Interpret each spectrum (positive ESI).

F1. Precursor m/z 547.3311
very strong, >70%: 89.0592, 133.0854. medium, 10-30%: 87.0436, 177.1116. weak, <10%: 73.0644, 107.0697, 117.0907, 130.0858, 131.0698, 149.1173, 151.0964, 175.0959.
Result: [M+H]+ of C24H50O13, probably dodecaethylene glycol, OCCOCCOCCOCCOCCOCCOCCOCCOCCOCCOCCOCCO. Likely class: Organooxygen compounds. Confidence 0.84. RT 4.0 min.
Peak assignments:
m/z 87.0436 C4H7O2+
m/z 89.0592 C4H9O2+ (piece *CCOCCO)
m/z 107.0697 C4H11O3+ (piece *OCCOCCO)
m/z 131.0698 C6H11O3+
m/z 133.0854 C6H13O3+ (piece *CCOCCOCCO)
m/z 177.1116 C8H17O4+ (piece *CCOCCOCCOCCO)
Chance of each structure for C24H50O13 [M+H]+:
dodecaethylene glycol, OCCOCCOCCOCCOCCOCCOCCOCCOCCOCCOCCOCCO 0.84
something else 0.16

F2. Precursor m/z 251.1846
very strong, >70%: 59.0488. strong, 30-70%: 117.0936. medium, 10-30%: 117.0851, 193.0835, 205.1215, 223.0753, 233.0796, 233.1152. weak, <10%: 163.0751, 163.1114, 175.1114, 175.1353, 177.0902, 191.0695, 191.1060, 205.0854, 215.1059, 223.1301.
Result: Tentatively Tetrapropylene glycol, CC(O)COC(C)COC(C)COC(C)CO or a related isomer (C12H26O5, [M+H]+). RT 4.1 min.

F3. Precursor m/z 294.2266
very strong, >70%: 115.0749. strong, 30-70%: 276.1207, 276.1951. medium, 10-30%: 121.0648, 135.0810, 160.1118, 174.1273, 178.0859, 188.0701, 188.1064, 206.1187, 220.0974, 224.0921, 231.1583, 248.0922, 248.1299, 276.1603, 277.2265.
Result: Ion formula C14H32NO5+; adduct and structure open. This scan alone may not settle the call. RT 4.1 min.

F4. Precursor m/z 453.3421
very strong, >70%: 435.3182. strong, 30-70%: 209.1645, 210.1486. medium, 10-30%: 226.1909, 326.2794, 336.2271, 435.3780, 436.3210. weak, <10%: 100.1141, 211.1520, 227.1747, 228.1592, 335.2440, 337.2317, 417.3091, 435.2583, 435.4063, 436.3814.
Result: Ion formula probably C24H45N4O4+. RT 4.1 min.

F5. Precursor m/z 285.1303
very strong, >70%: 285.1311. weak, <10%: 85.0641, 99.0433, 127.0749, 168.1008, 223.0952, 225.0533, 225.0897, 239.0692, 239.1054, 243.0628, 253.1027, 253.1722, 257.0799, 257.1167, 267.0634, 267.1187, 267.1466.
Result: Neutral losses: H2O to 267.1187, CH4O to 253.1027. Small ions: 127.0749 C7H11O2+, 99.0433 C5H7O2+, 85.0641 C5H9O+. No confident formula. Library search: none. RT 4.3 min.

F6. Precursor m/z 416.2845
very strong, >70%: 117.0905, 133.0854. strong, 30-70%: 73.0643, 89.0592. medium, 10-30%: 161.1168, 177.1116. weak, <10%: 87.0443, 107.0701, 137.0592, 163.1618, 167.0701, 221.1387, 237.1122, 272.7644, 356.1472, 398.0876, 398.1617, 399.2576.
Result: [M+NH4]+ of C18H38O9, probably 3,6,9,12,15,18,21,24-octaoxahexacosan-1-ol, CCOCCOCCOCCOCCOCCOCCOCCOCCO. Confidence 0.72. RT 4.4 min.
Peak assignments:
m/z 73.0643 C4H9O+ (piece *CCOCC)
m/z 89.0592 C4H9O2+
m/z 107.0701 C4H11O3+ (piece *OCCOCCO)
m/z 117.0905 C6H13O2+ (piece *CCOCCOCC)
m/z 133.0854 C6H13O3+
m/z 161.1168 C8H17O3+ (piece *CCOCCOCCOCC)
m/z 167.0701 C9H11O3+
m/z 177.1116 C8H17O4+
m/z 399.2576 C18H39O9+ loss of NH3
Chance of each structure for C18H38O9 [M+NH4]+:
3,6,9,12,15,18,21,24-octaoxahexacosan-1-ol, CCOCCOCCOCCOCCOCCOCCOCCOCCO 0.72
something else 0.28

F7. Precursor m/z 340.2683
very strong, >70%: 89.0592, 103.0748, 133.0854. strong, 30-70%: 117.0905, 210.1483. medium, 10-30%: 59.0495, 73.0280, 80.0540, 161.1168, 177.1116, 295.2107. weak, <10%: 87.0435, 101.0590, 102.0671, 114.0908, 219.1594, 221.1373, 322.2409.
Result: Ion formula probably C16H38NO6+. Confidence 0.57. RT 4.4 min.
Peak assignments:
m/z 59.0495 C3H7O+
m/z 73.0280 C3H5O2+
m/z 87.0435 C4H7O2+
m/z 89.0592 C4H9O2+
m/z 101.0590 C5H9O2+
m/z 103.0748 C5H11O2+
m/z 117.0905 C6H13O2+
m/z 133.0854 C6H13O3+
m/z 161.1168 C8H17O3+
m/z 177.1116 C8H17O4+
m/z 295.2107 C14H31O6+ loss of C2H7N

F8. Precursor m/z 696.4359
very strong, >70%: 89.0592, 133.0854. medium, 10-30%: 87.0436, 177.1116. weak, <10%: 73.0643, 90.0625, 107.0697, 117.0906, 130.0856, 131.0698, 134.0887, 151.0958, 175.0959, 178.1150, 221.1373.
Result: [M+NH4]+ of C30H62O16, probably HO-PEG15-OH, OCCOCCOCCOCCOCCOCCOCCOCCOCCOCCOCCOCCOCCOCCOCCO. Likely class: Organooxygen compounds. Confidence 0.89. RT 4.4 min.
Peak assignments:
m/z 87.0436 C4H7O2+
m/z 89.0592 C4H9O2+ (piece *CCOCCO)
m/z 107.0697 C4H11O3+ (piece *OCCOCCO)
m/z 131.0698 C6H11O3+
m/z 133.0854 C6H13O3+ (piece *CCOCCOCCO)
m/z 177.1116 C8H17O4+ (piece *CCOCCOCCOCCO)
Chance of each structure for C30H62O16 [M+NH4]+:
HO-PEG15-OH, OCCOCCOCCOCCOCCOCCOCCOCCOCCOCCOCCOCCOCCOCCOCCO 0.89
something else 0.11

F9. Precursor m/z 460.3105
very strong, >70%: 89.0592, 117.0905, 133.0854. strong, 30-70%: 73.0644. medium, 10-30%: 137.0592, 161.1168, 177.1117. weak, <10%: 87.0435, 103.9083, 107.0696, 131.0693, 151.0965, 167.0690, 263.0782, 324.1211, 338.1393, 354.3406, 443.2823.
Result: [M+NH4]+ of C20H42O10, probably PEG-10EO, CCOCCOCCOCCOCCOCCOCCOCCOCCOCCO. Likely class: Organooxygen compounds. Confidence 0.74. RT 4.5 min.
Peak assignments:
m/z 73.0644 C4H9O+ (piece *CCOCC)
m/z 87.0435 C4H7O2+
m/z 89.0592 C4H9O2+
m/z 107.0696 C4H11O3+ (piece *OCCOCCO)
m/z 117.0905 C6H13O2+ (piece *CCOCCOCC)
m/z 133.0854 C6H13O3+
m/z 137.0592 C8H9O2+
m/z 161.1168 C8H17O3+ (piece *CCOCCOCCOCC)
m/z 177.1117 C8H17O4+
Chance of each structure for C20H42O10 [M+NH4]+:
PEG-10EO, CCOCCOCCOCCOCCOCCOCCOCCOCCOCCO 0.74
something else 0.26

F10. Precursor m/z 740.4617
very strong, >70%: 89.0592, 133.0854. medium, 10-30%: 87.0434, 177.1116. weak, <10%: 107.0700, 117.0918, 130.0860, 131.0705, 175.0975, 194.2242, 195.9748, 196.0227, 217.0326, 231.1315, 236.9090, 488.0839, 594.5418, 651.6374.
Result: [M+NH4]+ of C32H66O17, probably HO-PEG16-OH, OCCOCCOCCOCCOCCOCCOCCOCCOCCOCCOCCOCCOCCOCCOCCOCCO. Likely class: Organooxygen compounds. Confidence 0.83. RT 4.6 min.
Peak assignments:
m/z 87.0434 C4H7O2+
m/z 89.0592 C4H9O2+ (piece *CCOCCO)
m/z 107.0700 C4H11O3+ (piece *OCCOCCO)
m/z 131.0705 C6H11O3+
m/z 133.0854 C6H13O3+ (piece *CCOCCOCCO)
m/z 177.1116 C8H17O4+ (piece *CCOCCOCCOCCO)
Chance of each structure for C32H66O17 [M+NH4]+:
HO-PEG16-OH, OCCOCCOCCOCCOCCOCCOCCOCCOCCOCCOCCOCCOCCOCCOCCOCCO 0.83
something else 0.17

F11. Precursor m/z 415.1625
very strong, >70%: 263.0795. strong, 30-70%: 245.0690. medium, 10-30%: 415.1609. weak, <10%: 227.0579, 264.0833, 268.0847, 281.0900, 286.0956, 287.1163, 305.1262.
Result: Reads as metal adduct ion. Confidence 0.54. RT 4.6 min.

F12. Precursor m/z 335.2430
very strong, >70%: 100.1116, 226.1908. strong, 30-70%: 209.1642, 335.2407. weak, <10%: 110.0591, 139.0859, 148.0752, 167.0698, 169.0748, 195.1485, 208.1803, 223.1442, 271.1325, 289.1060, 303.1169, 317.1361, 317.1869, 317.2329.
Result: Tentative formulas, best first: C18H31N4O2+, score 0.87. The first would be C18H30N4O2 as [M+H]+. Assuming C18H31N4O2+: peaks explained: 317.2329 C18H29N4O+, 226.1908 C12H24N3O+, 209.1642 C12H21N2O+, 139.0859 C7H11N2O+, 100.1116 C6H14N+. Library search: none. RT 4.6 min.

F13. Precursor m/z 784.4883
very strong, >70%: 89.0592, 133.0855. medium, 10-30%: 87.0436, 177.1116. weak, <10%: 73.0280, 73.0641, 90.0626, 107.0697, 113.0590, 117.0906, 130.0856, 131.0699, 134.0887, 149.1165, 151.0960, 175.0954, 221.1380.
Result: [M+NH4]+ of C34H70O18, probably HO-PEG17-OH, OCCOCCOCCOCCOCCOCCOCCOCCOCCOCCOCCOCCOCCOCCOCCOCCOCCO. Confidence 0.87. RT 4.6 min.
Peak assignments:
m/z 87.0436 C4H7O2+
m/z 89.0592 C4H9O2+ (piece *CCOCCO)
m/z 107.0697 C4H11O3+ (piece *OCCOCCO)
m/z 131.0699 C6H11O3+
m/z 133.0855 C6H13O3+ (piece *CCOCCOCCO)
m/z 177.1116 C8H17O4+ (piece *CCOCCOCCOCCO)
Chance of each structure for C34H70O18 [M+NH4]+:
HO-PEG17-OH, OCCOCCOCCOCCOCCOCCOCCOCCOCCOCCOCCOCCOCCOCCOCCOCCOCCO 0.87
something else 0.13

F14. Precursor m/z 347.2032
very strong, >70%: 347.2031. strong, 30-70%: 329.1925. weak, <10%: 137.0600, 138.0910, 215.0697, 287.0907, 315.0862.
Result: Neutral losses: H2O to 329.1925. Tentative formulas, best first: C21H31O2S+, score 0.26. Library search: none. RT 4.7 min.

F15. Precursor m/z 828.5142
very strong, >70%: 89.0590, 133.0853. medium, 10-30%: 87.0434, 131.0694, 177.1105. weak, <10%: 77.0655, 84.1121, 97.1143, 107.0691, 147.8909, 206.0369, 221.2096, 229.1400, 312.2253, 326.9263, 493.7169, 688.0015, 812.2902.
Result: Ion formula probably C36H78NO19+. Another ion of the same compound would help confirm this. Confidence 0.58. RT 4.8 min.
Peak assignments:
m/z 87.0434 C4H7O2+
m/z 89.0590 C4H9O2+
m/z 107.0691 C4H11O3+
m/z 131.0694 C6H11O3+
m/z 133.0853 C6H13O3+
m/z 177.1105 C8H17O4+

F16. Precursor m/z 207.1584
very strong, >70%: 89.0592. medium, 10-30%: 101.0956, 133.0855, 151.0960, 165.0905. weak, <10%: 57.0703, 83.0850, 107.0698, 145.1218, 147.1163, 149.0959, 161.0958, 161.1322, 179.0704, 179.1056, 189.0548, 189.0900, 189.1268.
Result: [M+H]+ of C10H22O4; best candidate, uncertain: Triethylene glycol monobutyl ether, CCCCOCCOCCOCCO. Likely class: Organooxygen compounds. Confidence 0.64. RT 4.8 min.
Peak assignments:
m/z 57.0703 C4H9+
m/z 83.0850 C6H11+
m/z 89.0592 C4H9O2+
m/z 101.0956 C6H13O+
m/z 107.0698 C4H11O3+
m/z 133.0855 C6H13O3+ loss of C4H10O
m/z 145.1218 C8H17O2+ loss of C2H6O2
m/z 151.0960 C6H15O4+ loss of C4H8
Chance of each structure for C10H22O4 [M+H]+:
Triethylene glycol monobutyl ether, CCCCOCCOCCOCCO 0.64
something else 0.36

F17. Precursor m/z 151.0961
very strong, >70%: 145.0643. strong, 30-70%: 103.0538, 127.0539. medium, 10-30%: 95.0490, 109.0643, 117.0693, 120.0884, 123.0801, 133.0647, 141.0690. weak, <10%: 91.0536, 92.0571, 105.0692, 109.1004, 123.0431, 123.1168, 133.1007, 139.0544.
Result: Ion formula C6H15O4+; adduct and structure open. This scan alone may not settle the call. RT 4.8 min.

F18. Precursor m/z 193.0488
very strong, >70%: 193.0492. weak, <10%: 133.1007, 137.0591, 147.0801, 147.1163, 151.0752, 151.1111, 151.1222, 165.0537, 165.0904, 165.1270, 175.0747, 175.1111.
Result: Ion formula probably C10H9O4+. Possibly formed in the source. RT 5.1 min.

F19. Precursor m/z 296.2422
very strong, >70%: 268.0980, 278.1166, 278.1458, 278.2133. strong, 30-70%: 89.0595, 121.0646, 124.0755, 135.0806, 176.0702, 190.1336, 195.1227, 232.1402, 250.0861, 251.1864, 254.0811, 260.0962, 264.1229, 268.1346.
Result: Ion formula C14H34NO5+; adduct and structure open. This scan alone may not settle the call. RT 5.1 min.

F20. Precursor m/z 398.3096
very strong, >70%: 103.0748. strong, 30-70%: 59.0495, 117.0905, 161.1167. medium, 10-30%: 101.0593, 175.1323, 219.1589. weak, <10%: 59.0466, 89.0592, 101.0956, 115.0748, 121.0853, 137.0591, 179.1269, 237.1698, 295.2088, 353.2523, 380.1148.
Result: C19H44NO7+; most likely C19H40O7 as [M+NH4]+. No structure assigned. Likely class: Organooxygen compounds. Confidence 0.83. RT 5.2 min.
Peak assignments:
m/z 59.0495 C3H7O+
m/z 101.0593 C5H9O2+
m/z 103.0748 C5H11O2+
m/z 115.0748 C6H11O2+
m/z 117.0905 C6H13O2+
m/z 161.1167 C8H17O3+
m/z 175.1323 C9H19O3+
m/z 353.2523 C17H37O7+ loss of C2H7N

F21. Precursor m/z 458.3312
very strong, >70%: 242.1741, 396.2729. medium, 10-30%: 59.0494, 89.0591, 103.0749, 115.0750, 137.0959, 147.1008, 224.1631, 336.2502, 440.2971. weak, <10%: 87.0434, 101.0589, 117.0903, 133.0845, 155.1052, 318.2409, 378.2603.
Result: Ion formula probably C21H48NO9+. This scan alone may not settle the call. Confidence 0.79. RT 5.4 min.
Peak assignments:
m/z 59.0494 C3H7O+
m/z 87.0434 C4H7O2+
m/z 89.0591 C4H9O2+
m/z 101.0589 C5H9O2+
m/z 103.0749 C5H11O2+
m/z 115.0750 C6H11O2+
m/z 117.0903 C6H13O2+
m/z 133.0845 C6H13O3+
m/z 137.0959 C9H13O+
m/z 147.1008 C7H15O3+
m/z 155.1052 C9H15O2+
m/z 224.1631 C13H22NO2+
m/z 242.1741 C13H24NO3+

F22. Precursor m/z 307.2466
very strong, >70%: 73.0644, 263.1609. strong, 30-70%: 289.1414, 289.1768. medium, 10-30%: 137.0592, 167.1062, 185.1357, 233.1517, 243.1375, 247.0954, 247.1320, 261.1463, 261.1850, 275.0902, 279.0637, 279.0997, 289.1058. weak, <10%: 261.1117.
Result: Small ions: 73.0644 C4H9O+. No confident formula. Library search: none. RT 5.4 min.

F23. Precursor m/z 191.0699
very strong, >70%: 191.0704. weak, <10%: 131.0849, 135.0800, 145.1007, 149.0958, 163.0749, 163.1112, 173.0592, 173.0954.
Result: Ion formula probably C11H11O3+. RT 5.5 min.

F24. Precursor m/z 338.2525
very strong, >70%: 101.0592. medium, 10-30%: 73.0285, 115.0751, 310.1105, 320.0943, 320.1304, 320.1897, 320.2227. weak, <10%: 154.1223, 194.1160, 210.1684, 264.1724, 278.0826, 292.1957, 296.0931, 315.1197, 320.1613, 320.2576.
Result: Ion formula probably C16H36NO6+. Another ion of the same compound would help confirm this. Confidence 0.72. RT 5.6 min.
Peak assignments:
m/z 73.0285 C3H5O2+
m/z 101.0592 C5H9O2+
m/z 115.0751 C6H11O2+
m/z 154.1223 C9H16NO+

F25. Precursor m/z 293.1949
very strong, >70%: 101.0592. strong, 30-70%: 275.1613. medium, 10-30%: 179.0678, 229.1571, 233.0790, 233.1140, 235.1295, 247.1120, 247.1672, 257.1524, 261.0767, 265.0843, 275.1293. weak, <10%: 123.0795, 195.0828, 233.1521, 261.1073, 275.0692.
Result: Ion formula probably C14H29O6+. RT 5.7 min.

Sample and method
Source given for the study: environmental samples
Acquired on: LTQ Orbitrap Elite
Material: sea spray aerosol on filter
Study: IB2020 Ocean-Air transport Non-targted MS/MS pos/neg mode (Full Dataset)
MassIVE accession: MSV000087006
